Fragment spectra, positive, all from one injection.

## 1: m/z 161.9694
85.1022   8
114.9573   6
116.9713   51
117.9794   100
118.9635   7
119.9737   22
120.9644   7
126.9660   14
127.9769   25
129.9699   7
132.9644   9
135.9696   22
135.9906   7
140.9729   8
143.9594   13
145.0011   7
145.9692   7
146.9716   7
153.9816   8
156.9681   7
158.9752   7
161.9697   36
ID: Likely inorganic or metal-containing ion. (p = 0.80). Eluted at 882 s.

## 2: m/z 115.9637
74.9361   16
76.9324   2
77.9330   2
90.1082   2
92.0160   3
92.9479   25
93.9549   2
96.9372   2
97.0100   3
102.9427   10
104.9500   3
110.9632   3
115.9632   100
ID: Likely inorganic or metal-containing ion. (p = 0.80). Eluted at 883 s.

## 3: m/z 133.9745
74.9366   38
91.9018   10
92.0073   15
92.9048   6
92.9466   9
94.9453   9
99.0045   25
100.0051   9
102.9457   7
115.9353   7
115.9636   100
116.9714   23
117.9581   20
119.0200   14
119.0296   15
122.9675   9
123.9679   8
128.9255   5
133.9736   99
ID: Likely inorganic or metal-containing ion. (p = 0.80). Eluted at 883 s.

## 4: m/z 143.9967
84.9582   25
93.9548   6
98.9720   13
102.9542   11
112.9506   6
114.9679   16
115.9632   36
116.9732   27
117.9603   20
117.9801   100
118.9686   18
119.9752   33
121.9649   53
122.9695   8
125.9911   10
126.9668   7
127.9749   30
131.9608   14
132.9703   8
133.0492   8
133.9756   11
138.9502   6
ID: Likely inorganic or metal-containing ion. (p = 0.80). Eluted at 884 s.

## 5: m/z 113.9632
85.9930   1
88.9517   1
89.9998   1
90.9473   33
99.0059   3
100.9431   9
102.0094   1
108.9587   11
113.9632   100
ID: Likely inorganic or metal-containing ion. (p = 0.80). Eluted at 887 s.

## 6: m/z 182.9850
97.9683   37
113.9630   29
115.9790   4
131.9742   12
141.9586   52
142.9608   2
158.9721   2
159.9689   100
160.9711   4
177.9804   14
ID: Likely inorganic or metal-containing ion. (p = 0.80). Eluted at 887 s.

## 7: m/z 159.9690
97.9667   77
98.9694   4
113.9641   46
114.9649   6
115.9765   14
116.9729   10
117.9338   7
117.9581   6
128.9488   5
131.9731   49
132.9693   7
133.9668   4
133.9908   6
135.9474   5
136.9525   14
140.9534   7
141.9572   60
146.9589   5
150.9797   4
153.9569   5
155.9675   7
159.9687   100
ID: Likely inorganic or metal-containing ion. (p = 0.80). Eluted at 887 s.

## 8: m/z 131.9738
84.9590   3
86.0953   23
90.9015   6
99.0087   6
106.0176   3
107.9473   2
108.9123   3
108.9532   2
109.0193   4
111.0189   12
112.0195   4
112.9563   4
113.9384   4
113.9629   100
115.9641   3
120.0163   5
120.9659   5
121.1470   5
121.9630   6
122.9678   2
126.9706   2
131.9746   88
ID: Likely inorganic or metal-containing ion. (p = 0.80). Eluted at 887 s.

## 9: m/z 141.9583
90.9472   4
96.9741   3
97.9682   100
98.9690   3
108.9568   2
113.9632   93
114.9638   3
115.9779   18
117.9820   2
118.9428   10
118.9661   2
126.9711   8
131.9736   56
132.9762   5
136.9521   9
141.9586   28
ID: Likely inorganic or metal-containing ion. (p = 0.80). Eluted at 887 s.

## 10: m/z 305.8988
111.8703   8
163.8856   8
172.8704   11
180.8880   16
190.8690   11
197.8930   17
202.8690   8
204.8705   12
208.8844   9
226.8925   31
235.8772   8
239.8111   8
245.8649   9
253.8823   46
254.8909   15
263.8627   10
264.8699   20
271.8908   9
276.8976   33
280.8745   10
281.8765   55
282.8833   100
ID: Likely inorganic or metal-containing ion. (p = 0.65). Eluted at 889 s.

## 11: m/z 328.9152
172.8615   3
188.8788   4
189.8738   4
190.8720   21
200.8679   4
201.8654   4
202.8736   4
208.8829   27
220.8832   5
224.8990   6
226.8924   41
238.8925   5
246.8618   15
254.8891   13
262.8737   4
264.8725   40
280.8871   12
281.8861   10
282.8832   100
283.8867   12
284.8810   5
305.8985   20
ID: Likely inorganic or metal-containing ion. (p = 0.80). Eluted at 890 s.

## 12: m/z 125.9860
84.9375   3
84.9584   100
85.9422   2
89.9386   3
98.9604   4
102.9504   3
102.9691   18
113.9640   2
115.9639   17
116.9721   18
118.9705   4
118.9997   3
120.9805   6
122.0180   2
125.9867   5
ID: Likely inorganic or metal-containing ion. (p = 0.80). Eluted at 891 s.

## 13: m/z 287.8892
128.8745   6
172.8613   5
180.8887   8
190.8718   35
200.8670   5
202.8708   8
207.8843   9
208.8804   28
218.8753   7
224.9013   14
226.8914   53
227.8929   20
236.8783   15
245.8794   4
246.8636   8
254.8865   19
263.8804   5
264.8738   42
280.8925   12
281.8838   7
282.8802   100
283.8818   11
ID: Likely inorganic or metal-containing ion. (p = 0.80). Eluted at 891 s.

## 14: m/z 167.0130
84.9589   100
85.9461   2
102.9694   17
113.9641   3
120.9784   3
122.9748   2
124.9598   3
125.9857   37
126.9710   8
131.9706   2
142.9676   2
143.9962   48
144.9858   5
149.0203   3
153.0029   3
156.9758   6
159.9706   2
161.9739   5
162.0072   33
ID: Likely inorganic or metal-containing ion. (p = 0.80). Eluted at 893 s.

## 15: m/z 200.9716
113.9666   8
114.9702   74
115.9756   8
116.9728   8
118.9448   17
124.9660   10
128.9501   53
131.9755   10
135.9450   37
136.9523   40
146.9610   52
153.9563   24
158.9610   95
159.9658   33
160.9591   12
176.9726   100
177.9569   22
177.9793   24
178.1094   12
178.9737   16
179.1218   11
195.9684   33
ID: Likely inorganic or metal-containing ion. (p = 0.80). Eluted at 895 s.

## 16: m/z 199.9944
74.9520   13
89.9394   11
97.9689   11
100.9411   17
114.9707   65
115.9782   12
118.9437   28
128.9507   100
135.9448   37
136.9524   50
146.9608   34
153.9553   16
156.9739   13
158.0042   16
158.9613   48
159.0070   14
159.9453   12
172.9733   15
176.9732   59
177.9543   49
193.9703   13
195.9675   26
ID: Likely inorganic or metal-containing ion. (p = 0.65). Eluted at 901 s.

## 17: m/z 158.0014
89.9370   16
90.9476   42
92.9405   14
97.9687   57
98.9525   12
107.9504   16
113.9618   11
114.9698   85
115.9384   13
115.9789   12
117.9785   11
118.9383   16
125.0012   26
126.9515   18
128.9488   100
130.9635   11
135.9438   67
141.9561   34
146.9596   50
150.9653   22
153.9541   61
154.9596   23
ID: Likely inorganic or metal-containing ion. (p = 0.80). Eluted at 901 s.

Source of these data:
Species: Mus musculus
MS platform: maXis
Preparation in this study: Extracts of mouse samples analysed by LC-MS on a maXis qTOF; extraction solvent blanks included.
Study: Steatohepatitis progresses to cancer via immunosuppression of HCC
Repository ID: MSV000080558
